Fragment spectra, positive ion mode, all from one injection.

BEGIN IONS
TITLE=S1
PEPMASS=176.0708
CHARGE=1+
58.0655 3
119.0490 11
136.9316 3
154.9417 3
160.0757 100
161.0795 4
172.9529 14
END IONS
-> Composition C10H10NO2+; not identified further. Eluted at 70 s.

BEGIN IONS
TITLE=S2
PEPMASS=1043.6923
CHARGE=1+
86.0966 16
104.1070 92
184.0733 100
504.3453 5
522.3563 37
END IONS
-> Fragments with one fitting formula: 104.1070 C5H14NO+, 86.0966 C5H12N+. Eluted at 383 s.

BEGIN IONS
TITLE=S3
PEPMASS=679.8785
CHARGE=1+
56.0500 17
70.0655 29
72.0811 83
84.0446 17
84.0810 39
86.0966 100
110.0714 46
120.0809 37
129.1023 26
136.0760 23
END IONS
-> Fragments with one fitting formula: 136.0760 C8H10NO+, 129.1023 C6H13N2O+, 120.0809 C8H10N+, 110.0714 C5H8N3+, 86.0966 C5H12N+, 84.0810 C5H10N+, 84.0446 C4H6NO+, 72.0811 C4H10N+, 70.0655 C4H8N+, 56.0500 C3H6N+. Eluted at 276 s.

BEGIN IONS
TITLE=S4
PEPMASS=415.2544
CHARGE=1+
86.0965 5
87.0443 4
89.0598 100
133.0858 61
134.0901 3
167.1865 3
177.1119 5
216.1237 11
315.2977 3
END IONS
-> Tentatively Nonaethylene glycol, OCCOCCOCCOCCOCCOCCOCCOCCOCCO (C18H38O10, [M+H]+). Likely class: Organooxygen compounds. Eluted at 158 s.
Fragment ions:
m/z 89.0598 C4H9O2+
m/z 133.0858 C6H13O3+
m/z 177.1119 C8H17O4+
Candidates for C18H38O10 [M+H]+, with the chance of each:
Nonaethylene glycol, OCCOCCOCCOCCOCCOCCOCCOCCOCCO: 0.60
none of these: 0.40

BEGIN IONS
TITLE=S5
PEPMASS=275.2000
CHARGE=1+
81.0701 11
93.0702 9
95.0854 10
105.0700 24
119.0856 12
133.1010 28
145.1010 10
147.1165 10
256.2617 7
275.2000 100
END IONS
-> Ion formula probably C18H27O2+. A better scan would help confirm this. Eluted at 371 s.
Fragment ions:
m/z 81.0701 C6H9+ (loss of C12H18O2)
m/z 93.0702 C7H9+ (loss of C11H18O2)
m/z 95.0854 C7H11+ (loss of C11H16O2)
m/z 105.0700 C8H9+ (loss of C10H18O2)
m/z 119.0856 C9H11+ (loss of C9H16O2)
m/z 133.1010 C10H13+ (loss of C8H14O2)
m/z 145.1010 C11H13+ (loss of C7H14O2)
m/z 147.1165 C11H15+ (loss of C7H12O2)
m/z 275.2000 C18H27O2+ precursor

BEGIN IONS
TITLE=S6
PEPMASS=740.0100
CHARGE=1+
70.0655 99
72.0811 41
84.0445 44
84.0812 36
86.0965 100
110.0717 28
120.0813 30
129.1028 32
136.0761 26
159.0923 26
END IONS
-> Fragments with one fitting formula: 159.0923 C10H11N2+, 136.0761 C8H10NO+, 129.1028 C6H13N2O+, 120.0813 C8H10N+, 86.0965 C5H12N+, 84.0812 C5H10N+, 84.0445 C4H6NO+, 72.0811 C4H10N+, 70.0655 C4H8N+. Eluted at 296 s.

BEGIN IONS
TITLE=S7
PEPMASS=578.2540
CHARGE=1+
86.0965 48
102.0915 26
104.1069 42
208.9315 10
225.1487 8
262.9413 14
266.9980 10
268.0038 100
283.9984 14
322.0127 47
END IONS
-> Fragments with one fitting formula: 104.1069 C5H14NO+, 102.0915 C5H12NO+, 86.0965 C5H12N+. Eluted at 366 s.

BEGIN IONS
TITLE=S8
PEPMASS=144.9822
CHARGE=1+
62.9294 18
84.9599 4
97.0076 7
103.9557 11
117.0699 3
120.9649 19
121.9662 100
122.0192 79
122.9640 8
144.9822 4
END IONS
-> Reads as inorganic or metal-containing ion. Eluted at 380 s.

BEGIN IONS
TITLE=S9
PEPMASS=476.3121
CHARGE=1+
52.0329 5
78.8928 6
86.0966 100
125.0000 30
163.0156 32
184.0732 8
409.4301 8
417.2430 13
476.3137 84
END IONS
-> Fragments with one fitting formula: 86.0966 C5H12N+. Ranked ion formulas (unconfirmed): C24H47NO6P+ (score 0.14, explains 68%). Eluted at 349 s.

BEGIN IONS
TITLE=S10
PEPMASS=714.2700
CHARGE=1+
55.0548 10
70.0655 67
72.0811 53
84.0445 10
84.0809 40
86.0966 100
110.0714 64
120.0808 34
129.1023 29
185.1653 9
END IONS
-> Fragments with one fitting formula: 129.1023 C6H13N2O+, 120.0808 C8H10N+, 110.0714 C5H8N3+, 86.0966 C5H12N+, 84.0809 C5H10N+, 84.0445 C4H6NO+, 72.0811 C4H10N+, 70.0655 C4H8N+, 55.0548 C4H7+. Ranked ion formulas (unconfirmed): C23H48N5O18S+ (score 0.20, explains 100%). Eluted at 264 s.

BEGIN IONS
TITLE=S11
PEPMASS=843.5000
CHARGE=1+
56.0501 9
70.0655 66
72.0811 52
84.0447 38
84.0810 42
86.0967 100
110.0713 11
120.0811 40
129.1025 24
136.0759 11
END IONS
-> Fragments with one fitting formula: 136.0759 C8H10NO+, 129.1025 C6H13N2O+, 120.0811 C8H10N+, 110.0713 C5H8N3+, 86.0967 C5H12N+, 84.0810 C5H10N+, 84.0447 C4H6NO+, 72.0811 C4H10N+, 70.0655 C4H8N+, 56.0501 C3H6N+. Eluted at 281 s.

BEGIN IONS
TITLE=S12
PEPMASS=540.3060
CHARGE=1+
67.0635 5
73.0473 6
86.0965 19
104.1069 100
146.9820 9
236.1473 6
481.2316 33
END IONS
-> Likely formula C26H48NO7P ([M+Na]+, ion C26H48NNaO7P+). Likely class: Glycerophospholipids. Eluted at 343 s.
Fragment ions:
m/z 86.0965 C5H12N+
m/z 104.1069 C5H14NO+
m/z 146.9820 C2H5NaO4P+
m/z 481.2316 C23H39NaO7P+ (loss of C3H9N)

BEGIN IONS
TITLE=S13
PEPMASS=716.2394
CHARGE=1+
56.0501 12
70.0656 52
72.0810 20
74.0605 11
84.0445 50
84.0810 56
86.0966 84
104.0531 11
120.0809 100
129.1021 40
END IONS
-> Fragments with one fitting formula: 129.1021 C6H13N2O+, 120.0809 C8H10N+, 86.0966 C5H12N+, 84.0810 C5H10N+, 84.0445 C4H6NO+, 74.0605 C3H8NO+, 72.0810 C4H10N+, 70.0656 C4H8N+, 56.0501 C3H6N+. Eluted at 247 s.

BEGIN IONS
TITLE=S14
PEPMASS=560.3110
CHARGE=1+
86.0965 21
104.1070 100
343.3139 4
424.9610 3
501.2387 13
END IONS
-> Likely the lipid LPC 18:1 (C26H52NO7P, [M+K]+). Eluted at 384 s.
Fragment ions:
m/z 86.0965 C5H12N+
m/z 104.1070 C5H14NO+
m/z 501.2387 C23H43KO7P+ (loss of C3H9N)

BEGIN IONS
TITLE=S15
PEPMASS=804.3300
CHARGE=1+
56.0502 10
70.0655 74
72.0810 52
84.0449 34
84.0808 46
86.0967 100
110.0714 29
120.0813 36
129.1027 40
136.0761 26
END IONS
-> Fragments with one fitting formula: 136.0761 C8H10NO+, 129.1027 C6H13N2O+, 120.0813 C8H10N+, 110.0714 C5H8N3+, 86.0967 C5H12N+, 84.0808 C5H10N+, 84.0449 C4H6NO+, 72.0810 C4H10N+, 70.0655 C4H8N+. Eluted at 271 s.

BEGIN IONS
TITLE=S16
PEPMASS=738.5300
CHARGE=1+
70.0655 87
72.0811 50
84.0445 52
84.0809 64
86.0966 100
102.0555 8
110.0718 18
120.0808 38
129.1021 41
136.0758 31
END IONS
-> Fragments with one fitting formula: 136.0758 C8H10NO+, 129.1021 C6H13N2O+, 120.0808 C8H10N+, 102.0555 C4H8NO2+, 86.0966 C5H12N+, 84.0809 C5H10N+, 84.0445 C4H6NO+, 72.0811 C4H10N+, 70.0655 C4H8N+. Eluted at 266 s.

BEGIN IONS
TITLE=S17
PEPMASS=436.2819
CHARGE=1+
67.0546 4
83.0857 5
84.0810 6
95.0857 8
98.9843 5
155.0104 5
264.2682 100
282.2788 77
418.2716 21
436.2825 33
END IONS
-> A weak lead: LPE O-16:2, C21H42NO6P, [M+H]+. Eluted at 356 s.
Fragment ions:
m/z 67.0546 C5H7+
m/z 83.0857 C6H11+
m/z 84.0810 C5H10N+
m/z 95.0857 C7H11+
m/z 98.9843 H4O4P+
m/z 155.0104 C3H8O5P+
m/z 264.2682 C18H34N+ (loss of C3H9O6P)
m/z 282.2788 C18H36NO+ (loss of C3H7O5P)
m/z 418.2716 C21H41NO5P+ (loss of H2O)
m/z 436.2825 C21H43NO6P+ precursor

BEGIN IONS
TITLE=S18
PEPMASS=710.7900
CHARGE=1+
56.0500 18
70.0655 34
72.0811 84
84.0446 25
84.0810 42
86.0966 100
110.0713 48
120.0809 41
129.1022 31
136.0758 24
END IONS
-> Fragments with one fitting formula: 136.0758 C8H10NO+, 129.1022 C6H13N2O+, 120.0809 C8H10N+, 110.0713 C5H8N3+, 86.0966 C5H12N+, 84.0810 C5H10N+, 84.0446 C4H6NO+, 72.0811 C4H10N+, 70.0655 C4H8N+, 56.0500 C3H6N+. Eluted at 276 s.

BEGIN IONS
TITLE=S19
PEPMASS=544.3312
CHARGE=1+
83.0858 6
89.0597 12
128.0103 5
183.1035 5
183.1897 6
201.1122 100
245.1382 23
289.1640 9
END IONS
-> Tentatively O=C(CCCCCCC(=O)OCCOCCOCCOCCO)OCCOCCOCCOCCO (C24H46O12, [M+NH4]+). Likely class: Fatty Acyls. Eluted at 225 s.
Fragment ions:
m/z 83.0858 C6H11+
m/z 89.0597 C4H9O2+
m/z 201.1122 C10H17O4+
m/z 245.1382 C12H21O5+
m/z 289.1640 C14H25O6+
Candidates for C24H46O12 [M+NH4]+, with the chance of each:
O=C(CCCCCCC(=O)OCCOCCOCCOCCO)OCCOCCOCCOCCO: 0.60
none of these: 0.40

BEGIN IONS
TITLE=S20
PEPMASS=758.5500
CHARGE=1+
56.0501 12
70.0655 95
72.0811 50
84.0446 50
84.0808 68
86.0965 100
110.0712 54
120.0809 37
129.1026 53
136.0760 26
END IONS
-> Fragments with one fitting formula: 136.0760 C8H10NO+, 129.1026 C6H13N2O+, 120.0809 C8H10N+, 110.0712 C5H8N3+, 86.0965 C5H12N+, 84.0808 C5H10N+, 84.0446 C4H6NO+, 72.0811 C4H10N+, 70.0655 C4H8N+, 56.0501 C3H6N+. Eluted at 267 s.

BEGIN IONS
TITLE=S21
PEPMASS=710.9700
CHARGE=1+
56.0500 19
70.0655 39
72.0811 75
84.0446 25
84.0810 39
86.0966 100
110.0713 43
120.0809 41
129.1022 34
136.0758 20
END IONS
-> Fragments with one fitting formula: 136.0758 C8H10NO+, 129.1022 C6H13N2O+, 120.0809 C8H10N+, 110.0713 C5H8N3+, 86.0966 C5H12N+, 84.0810 C5H10N+, 84.0446 C4H6NO+, 72.0811 C4H10N+, 70.0655 C4H8N+, 56.0500 C3H6N+. Eluted at 277 s.

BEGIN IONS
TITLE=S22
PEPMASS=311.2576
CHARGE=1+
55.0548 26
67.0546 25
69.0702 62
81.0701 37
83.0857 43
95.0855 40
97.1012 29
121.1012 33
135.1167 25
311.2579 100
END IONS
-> Likely formula C19H36O4 ([M+H-H2O]+, ion C19H35O3+). Likely class: Glycerolipids. Eluted at 339 s.
Fragment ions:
m/z 55.0548 C4H7+
m/z 67.0546 C5H7+
m/z 69.0702 C5H9+
m/z 81.0701 C6H9+
m/z 83.0857 C6H11+
m/z 95.0855 C7H11+
m/z 97.1012 C7H13+
m/z 121.1012 C9H13+ (loss of C10H22O3)
m/z 135.1167 C10H15+ (loss of C9H20O3)
m/z 311.2579 C19H35O3+ precursor

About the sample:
Species: Mus musculus
Acquired on: Q Exactive
Extract: methanol-water (1:1)
Material: vagina
Sex: female
Method: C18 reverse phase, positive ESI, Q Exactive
Project: ABX 3D Mouse Plates 17-21
